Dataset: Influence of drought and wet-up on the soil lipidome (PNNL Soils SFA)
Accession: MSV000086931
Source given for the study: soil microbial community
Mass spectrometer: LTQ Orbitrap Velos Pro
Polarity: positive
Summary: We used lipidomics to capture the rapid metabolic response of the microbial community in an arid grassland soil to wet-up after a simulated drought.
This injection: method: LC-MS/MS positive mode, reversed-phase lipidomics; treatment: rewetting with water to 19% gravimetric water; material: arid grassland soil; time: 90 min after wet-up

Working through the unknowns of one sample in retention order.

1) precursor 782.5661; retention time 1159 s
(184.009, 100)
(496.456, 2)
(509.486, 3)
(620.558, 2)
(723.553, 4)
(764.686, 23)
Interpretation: Ion formula C44H81NO8P+; adduct and structure open.

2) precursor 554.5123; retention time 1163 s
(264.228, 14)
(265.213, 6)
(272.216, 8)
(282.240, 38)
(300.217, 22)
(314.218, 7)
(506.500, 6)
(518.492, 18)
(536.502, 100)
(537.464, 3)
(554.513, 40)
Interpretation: Likely the lipid Cer 34:1;O3 (C34H67NO4, [M+H]+). Estimated probability 0.71.
Assigned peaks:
  300.217 C16H30NO4+
  518.492 C34H64NO2+ (loss of 2 H2O)
  536.502 C34H66NO3+ (loss of H2O)
  554.513 C34H68NO4+ precursor

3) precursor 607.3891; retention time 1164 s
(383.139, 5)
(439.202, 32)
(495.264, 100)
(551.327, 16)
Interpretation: Likely formula C38H55O4P ([M+H]+, ion C38H56O4P+). Likely class: Organic phosphoric acids and derivatives. Estimated probability 0.88.
Possible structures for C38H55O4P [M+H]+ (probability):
  16% CC(C)(C)c1ccc(OP(=O)(Oc2ccc(C(C)(C)C)cc2C(C)(C)C)Oc2ccc(C(C)(C)C)cc2C(C)(C)C)cc1 (in silico)
  4% (2-tert-butylphenyl) bis(2,4-ditert-butylphenyl) phosphate, CC(C)(C)c1ccc(OP(=O)(Oc2ccccc2C(C)(C)C)Oc2ccc(C(C)(C)C)cc2C(C)(C)C)c(C(C)(C)C)c1
  80% something else
Assigned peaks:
  383.139 C22H24O4P+
  439.202 C26H32O4P+ (loss of C12H24)
  495.264 C30H40O4P+ (loss of C8H16)
  551.327 C34H48O4P+ (loss of C4H8)

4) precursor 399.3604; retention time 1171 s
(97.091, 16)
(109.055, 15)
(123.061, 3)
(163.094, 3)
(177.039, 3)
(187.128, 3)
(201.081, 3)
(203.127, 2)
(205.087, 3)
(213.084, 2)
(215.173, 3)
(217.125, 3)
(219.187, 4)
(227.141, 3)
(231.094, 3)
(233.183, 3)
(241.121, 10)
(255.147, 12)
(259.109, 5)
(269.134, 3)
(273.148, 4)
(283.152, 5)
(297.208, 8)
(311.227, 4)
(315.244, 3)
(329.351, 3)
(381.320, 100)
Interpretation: Ion formula C28H47O+; adduct and structure open. This scan alone may not settle the call. Much of the strong signal is not assigned to this ion.

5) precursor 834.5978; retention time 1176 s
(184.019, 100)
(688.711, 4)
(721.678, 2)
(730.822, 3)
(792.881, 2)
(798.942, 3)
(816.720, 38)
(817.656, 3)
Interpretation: Ion formula probably C48H85NO8P+. This scan alone may not settle the call. Much of the strong signal is not assigned to this ion.

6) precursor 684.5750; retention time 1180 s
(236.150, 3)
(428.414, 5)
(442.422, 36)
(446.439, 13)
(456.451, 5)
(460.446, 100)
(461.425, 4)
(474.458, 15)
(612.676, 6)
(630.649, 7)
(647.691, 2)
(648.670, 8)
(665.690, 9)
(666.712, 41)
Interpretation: Ion formula C40H78NO7+; adduct and structure open. This scan alone may not settle the call.

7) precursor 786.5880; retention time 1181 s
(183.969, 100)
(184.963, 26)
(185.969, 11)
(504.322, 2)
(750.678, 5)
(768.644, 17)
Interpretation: Ion formula probably C44H83NO8P+. What was isolated is the M+2 isotope of that ion.

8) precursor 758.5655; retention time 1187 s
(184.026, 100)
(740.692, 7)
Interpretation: Ion formula C42H81NO8P+; adduct and structure open. This scan alone may not settle the call. Much of the strong signal is not assigned to this ion.

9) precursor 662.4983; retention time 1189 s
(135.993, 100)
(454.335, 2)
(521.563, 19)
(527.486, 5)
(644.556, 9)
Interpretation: Reads as inorganic or metal-containing ion. This scan alone may not settle the call. Estimated probability 0.78.

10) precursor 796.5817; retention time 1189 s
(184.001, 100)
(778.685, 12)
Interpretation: Ion formula probably C45H83NO8P+. This scan alone may not settle the call.

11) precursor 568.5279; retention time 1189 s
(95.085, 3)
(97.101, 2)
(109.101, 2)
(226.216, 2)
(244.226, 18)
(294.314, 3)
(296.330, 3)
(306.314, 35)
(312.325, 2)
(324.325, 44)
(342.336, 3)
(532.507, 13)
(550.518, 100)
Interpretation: Tentatively the lipid Cer 35:1;O3 (C35H69NO4, [M+H]+). Estimated probability 0.56.
Assigned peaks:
  244.226 C14H30NO2+
  306.314 C21H40N+
  324.325 C21H42NO+
  532.507 C35H66NO2+ (loss of 2 H2O)
  550.518 C35H68NO3+ (loss of H2O)

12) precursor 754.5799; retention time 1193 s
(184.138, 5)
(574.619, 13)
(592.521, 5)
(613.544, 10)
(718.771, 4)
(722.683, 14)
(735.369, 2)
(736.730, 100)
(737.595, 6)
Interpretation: Ion formula probably C43H80NO9+. This ion alone may not settle the call. Much of the strong signal is not assigned to this ion.

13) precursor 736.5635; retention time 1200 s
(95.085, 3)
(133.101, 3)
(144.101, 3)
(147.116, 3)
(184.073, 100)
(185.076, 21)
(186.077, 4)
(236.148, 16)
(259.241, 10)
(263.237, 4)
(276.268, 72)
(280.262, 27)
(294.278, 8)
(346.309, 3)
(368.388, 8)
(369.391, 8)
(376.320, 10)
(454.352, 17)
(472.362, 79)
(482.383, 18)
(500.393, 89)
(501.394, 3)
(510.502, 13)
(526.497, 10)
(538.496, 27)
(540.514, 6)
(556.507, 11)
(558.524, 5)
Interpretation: Ranked ion formulas (unconfirmed): C43H79NO6P+, score 0.17.

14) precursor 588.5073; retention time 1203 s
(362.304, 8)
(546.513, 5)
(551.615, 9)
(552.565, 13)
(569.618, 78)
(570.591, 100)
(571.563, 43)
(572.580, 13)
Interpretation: Reads as inorganic or metal-containing ion. This scan alone may not settle the call. Estimated probability 0.78.

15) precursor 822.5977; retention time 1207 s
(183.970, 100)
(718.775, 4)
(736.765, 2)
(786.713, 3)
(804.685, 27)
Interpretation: Ion formula probably C47H85NO8P+. This scan alone may not settle the call. Much of the strong signal is not assigned to this ion.

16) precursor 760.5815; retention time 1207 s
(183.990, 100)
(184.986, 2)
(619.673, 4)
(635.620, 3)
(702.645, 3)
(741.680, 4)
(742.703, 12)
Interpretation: Ion formula probably C42H83NO8P+. This scan alone may not settle the call. Much of the strong signal is not assigned to this ion.

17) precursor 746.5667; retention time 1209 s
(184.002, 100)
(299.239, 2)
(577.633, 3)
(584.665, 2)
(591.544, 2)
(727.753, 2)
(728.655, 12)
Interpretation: Ion formula probably C41H81NO8P+.

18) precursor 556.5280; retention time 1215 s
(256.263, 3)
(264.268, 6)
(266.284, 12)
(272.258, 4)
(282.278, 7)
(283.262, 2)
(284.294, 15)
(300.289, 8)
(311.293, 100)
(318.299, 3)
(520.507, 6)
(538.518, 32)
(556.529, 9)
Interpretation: Likely formula C34H69NO4 ([M+H]+, ion C34H70NO4+). Likely class: Sphingolipids. Estimated probability 0.75.
Assigned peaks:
  264.268 C18H34N+
  266.284 C18H36N+
  272.258 C16H34NO2+
  282.278 C18H36NO+
  284.294 C18H38NO+
  300.289 C18H38NO2+
  311.293 C20H39O2+
  520.507 C34H66NO2+ (loss of 2 H2O)
  538.518 C34H68NO3+ (loss of H2O)
  556.529 C34H70NO4+ precursor

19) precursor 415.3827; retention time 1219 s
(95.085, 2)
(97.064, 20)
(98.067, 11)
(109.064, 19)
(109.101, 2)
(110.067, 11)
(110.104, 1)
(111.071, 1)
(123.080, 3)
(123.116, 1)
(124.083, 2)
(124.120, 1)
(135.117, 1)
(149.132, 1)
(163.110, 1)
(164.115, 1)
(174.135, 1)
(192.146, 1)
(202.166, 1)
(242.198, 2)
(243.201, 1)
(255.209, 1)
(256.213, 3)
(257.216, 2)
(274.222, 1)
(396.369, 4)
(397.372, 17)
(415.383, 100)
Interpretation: Neutral losses: H2O to 397.372. Small ions: 149.132 C11H17+, 123.116 C9H15+, 123.080 C8H11O+, 109.101 C8H13+, 109.064 C7H9O+, 95.085 C7H11+.
